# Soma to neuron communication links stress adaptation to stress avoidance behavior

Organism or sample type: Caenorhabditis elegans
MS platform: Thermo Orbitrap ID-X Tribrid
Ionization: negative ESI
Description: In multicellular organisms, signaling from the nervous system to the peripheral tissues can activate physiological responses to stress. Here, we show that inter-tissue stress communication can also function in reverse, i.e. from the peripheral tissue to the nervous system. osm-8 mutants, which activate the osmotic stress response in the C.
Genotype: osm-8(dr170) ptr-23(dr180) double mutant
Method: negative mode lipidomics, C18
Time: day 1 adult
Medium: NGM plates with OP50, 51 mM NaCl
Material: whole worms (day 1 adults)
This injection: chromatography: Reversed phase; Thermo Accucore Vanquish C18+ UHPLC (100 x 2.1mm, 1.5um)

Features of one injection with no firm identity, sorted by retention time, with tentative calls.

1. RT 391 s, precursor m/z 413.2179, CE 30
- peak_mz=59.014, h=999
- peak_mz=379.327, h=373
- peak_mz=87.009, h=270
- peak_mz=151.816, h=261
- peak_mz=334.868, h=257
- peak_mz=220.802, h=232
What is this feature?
Tentative composition C21H33O8-. The spectrum may be mixed.
Assigned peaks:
- 59.014 = C2H3O2-
- 87.009 = C3H3O3-

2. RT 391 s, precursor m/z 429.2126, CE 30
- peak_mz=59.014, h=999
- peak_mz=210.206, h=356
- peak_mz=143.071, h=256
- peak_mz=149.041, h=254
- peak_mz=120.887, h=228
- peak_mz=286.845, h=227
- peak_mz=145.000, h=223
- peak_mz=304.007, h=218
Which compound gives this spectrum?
Tentative composition C21H33O9-. A better scan would help confirm this. The spectrum may be mixed.

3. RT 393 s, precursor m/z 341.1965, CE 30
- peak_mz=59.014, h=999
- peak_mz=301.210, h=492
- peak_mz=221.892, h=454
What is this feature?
Tentative composition C18H29O6-. The spectrum may be mixed.
Ranked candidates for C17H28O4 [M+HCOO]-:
- tanacetol B, C=C1CC(OC(C)=O)C=C(C)CCC(C(C)(C)O)CC1O, p=26%
- C=C1CCC=C(COC(C)=O)CCC(C(C)C)C(O)C1O, p=6%
- something else, p=68%
Assigned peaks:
- 59.014 = C2H3O2-

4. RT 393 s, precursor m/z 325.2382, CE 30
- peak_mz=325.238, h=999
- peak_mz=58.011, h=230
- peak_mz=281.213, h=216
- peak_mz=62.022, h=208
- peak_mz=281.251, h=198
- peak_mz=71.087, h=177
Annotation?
Tentative composition C19H33O4-. The spectrum may be mixed.

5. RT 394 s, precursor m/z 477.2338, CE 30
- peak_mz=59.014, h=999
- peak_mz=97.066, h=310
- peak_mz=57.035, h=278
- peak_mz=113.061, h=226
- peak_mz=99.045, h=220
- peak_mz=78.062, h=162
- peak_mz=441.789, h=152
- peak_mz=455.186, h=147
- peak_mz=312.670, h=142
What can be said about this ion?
Tentative composition C22H37O11-. The spectrum may be mixed.
Assigned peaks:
- 57.035 = C3H5O-
- 59.014 = C2H3O2-
- 97.066 = C6H9O-
- 99.045 = C5H7O2-
- 113.061 = C6H9O2-

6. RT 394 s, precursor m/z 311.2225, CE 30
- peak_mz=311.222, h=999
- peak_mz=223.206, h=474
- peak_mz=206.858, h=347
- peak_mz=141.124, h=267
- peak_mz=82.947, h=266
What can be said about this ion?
The ion is C18H31O4-. May be an in-source fragment. The spectrum may be mixed.

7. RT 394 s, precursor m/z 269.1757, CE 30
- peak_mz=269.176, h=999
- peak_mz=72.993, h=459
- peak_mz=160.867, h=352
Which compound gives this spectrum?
The ion is C15H25O4-. A better scan would help confirm this. The spectrum may be mixed.
Assigned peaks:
- 72.993 = C2HO3-
- 269.176 = C15H25O4- precursor

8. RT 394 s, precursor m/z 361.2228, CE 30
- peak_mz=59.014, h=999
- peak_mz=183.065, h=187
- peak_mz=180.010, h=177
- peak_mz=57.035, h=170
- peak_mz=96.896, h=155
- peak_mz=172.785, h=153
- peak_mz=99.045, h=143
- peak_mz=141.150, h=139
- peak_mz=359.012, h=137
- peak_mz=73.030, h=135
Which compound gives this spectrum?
Tentative composition C18H33O7-. The spectrum may be mixed.
Assigned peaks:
- 57.035 = C3H5O-
- 59.014 = C2H3O2-
- 73.030 = C3H5O2-
- 99.045 = C5H7O2-

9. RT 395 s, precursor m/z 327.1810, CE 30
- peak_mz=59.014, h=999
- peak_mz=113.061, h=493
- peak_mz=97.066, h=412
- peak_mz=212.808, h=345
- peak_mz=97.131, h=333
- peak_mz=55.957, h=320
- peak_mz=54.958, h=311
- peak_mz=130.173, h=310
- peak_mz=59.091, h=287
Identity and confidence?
Tentative composition C17H27O6-. The spectrum may be mixed.

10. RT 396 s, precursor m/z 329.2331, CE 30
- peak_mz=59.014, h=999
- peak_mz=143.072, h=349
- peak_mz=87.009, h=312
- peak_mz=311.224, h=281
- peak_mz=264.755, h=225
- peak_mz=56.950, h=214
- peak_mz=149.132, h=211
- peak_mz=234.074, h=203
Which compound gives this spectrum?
Tentative composition C18H33O5-. A better scan would help confirm this. The spectrum may be mixed.
Assigned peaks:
- 59.014 = C2H3O2-
- 87.009 = C3H3O3-
- 143.072 = C7H11O3-

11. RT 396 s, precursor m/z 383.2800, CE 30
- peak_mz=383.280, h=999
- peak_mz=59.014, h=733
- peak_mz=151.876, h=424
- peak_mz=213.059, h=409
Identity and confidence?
Tentative composition C22H39O5-. The spectrum may be mixed.

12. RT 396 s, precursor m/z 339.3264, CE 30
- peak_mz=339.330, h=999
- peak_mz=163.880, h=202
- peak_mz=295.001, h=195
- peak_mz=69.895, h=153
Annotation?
Tentative composition C22H43O2-. A better scan would help confirm this. The spectrum may be mixed.

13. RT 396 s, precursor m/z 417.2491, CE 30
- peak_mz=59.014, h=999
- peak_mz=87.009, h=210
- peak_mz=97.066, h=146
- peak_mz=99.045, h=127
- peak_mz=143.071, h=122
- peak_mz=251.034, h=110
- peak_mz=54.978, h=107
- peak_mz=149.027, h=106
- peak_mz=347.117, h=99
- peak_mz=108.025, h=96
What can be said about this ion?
Tentative composition C21H37O8-. The spectrum may be mixed.
Assigned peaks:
- 59.014 = C2H3O2-
- 87.009 = C3H3O3-
- 97.066 = C6H9O-
- 99.045 = C5H7O2-
- 143.071 = C7H11O3-

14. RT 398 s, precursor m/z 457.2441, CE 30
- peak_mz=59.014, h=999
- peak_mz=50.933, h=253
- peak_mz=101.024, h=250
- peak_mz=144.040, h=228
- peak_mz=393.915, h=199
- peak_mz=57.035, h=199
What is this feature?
Tentative composition C23H37O9-. The spectrum may be mixed.
Assigned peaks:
- 57.035 = C3H5O-
- 59.014 = C2H3O2-
- 101.024 = C4H5O3-

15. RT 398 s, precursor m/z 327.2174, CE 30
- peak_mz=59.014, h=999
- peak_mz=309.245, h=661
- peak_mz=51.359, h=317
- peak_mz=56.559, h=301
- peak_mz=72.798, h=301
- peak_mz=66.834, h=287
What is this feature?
The ion is C18H31O5-. A better scan would help confirm this. The spectrum may be mixed.

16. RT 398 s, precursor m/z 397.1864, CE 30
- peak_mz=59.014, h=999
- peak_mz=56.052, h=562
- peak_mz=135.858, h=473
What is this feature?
Tentative composition C20H29O8-. The spectrum may be mixed.

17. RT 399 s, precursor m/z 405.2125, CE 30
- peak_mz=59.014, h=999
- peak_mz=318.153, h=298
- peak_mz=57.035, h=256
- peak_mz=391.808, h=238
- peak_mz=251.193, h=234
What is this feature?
Tentative composition C19H33O9-. The spectrum may be mixed.
Assigned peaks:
- 57.035 = C3H5O-
- 59.014 = C2H3O2-

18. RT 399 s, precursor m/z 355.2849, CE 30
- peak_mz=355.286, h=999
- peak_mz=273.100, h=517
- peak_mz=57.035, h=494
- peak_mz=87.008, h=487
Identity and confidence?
The ion is C21H39O4-. A better scan would help confirm this. The spectrum may be mixed.
Assigned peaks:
- 57.035 = C3H5O-
- 87.008 = C3H3O3-
- 355.286 = C21H39O4- precursor

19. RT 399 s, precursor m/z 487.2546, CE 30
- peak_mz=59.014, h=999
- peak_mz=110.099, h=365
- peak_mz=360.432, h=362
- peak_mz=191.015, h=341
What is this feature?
The ion is C24H39O10-. A better scan would help confirm this. The spectrum may be mixed.

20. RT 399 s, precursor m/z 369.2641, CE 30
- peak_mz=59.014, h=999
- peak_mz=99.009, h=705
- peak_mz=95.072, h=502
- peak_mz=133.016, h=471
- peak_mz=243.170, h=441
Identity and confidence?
Tentative composition C21H37O5-. The spectrum may be mixed.
Assigned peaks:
- 59.014 = C2H3O2-
- 99.009 = C4H3O3-

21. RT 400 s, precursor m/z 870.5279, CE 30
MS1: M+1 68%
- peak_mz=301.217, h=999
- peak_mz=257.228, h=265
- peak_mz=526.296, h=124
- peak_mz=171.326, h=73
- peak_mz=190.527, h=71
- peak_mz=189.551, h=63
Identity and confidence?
Likely the lipid PC 40:10 (C48H76NO8P, [M+HCOO]-).
Assigned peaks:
- 257.228 = C19H29-
- 301.217 = C20H29O2-

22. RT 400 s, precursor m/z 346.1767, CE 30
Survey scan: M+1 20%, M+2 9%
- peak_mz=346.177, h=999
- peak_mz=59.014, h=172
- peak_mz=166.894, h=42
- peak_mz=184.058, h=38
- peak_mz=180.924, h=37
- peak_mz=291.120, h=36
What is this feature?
Tentative composition C18H24N3O4-.
Assigned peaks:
- 59.014 = C2H3O2-
- 346.177 = C18H24N3O4- precursor

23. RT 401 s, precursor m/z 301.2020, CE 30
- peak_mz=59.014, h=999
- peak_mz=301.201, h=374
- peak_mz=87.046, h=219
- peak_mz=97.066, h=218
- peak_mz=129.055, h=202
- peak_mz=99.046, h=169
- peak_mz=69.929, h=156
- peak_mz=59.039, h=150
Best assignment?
Tentative composition C16H29O5-. The spectrum may be mixed.
Assigned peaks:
- 59.014 = C2H3O2-
- 87.046 = C4H7O2-
- 97.066 = C6H9O-
- 99.046 = C5H7O2-
- 129.055 = C6H9O3-
- 301.201 = C16H29O5- precursor

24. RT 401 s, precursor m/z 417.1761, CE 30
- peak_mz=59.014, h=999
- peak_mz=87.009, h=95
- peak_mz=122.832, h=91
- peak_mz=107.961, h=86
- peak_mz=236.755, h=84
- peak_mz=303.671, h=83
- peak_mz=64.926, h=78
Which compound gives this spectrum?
Tentative composition C19H29O10-. The spectrum may be mixed.
Assigned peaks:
- 59.014 = C2H3O2-
- 87.009 = C3H3O3-

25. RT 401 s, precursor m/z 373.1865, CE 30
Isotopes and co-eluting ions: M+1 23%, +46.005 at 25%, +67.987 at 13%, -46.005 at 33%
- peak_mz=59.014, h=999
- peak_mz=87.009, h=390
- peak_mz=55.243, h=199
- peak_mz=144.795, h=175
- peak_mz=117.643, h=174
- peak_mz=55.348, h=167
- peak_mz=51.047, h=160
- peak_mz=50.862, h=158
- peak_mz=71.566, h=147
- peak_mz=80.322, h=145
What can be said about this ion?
The ion is C18H29O8-. Much of the strong signal is not assigned to this ion.

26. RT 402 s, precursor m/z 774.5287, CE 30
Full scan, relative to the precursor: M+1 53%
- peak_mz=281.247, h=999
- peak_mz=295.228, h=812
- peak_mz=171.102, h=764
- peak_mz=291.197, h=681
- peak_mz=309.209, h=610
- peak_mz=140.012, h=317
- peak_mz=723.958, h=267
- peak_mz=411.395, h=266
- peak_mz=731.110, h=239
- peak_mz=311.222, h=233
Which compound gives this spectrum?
No annotation.

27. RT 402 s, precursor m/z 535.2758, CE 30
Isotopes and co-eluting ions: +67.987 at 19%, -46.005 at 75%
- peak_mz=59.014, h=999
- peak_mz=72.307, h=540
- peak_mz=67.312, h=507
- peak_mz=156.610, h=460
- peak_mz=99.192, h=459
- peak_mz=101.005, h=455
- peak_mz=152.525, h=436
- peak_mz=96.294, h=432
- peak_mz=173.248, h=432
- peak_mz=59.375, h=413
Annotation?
Tentative composition C25H43O12-. This ion alone may not settle the call. Much of the strong signal is not assigned to this ion.

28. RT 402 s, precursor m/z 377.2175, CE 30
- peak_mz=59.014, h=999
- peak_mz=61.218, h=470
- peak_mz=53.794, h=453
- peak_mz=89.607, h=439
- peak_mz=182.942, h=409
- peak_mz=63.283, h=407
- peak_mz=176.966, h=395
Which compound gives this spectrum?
Tentative composition C18H33O8-. Much of the strong signal is not assigned to this ion. The spectrum may be mixed.

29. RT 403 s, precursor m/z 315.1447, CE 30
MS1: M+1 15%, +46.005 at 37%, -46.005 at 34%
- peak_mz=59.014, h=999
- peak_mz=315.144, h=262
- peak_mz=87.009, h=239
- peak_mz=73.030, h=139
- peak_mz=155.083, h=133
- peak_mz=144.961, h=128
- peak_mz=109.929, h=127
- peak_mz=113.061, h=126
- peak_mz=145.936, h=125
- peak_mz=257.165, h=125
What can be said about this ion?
The ion is C15H23O7-. A better scan would help confirm this.
Assigned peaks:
- 59.014 = C2H3O2-
- 73.030 = C3H5O2-
- 87.009 = C3H3O3-
- 113.061 = C6H9O2-
- 315.144 = C15H23O7- precursor

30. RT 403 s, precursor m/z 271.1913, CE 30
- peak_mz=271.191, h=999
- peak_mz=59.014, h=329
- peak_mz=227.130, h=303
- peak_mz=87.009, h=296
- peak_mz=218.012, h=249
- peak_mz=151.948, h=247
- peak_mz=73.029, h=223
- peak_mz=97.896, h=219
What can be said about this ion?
Tentative composition C15H27O4-. The spectrum may be mixed.
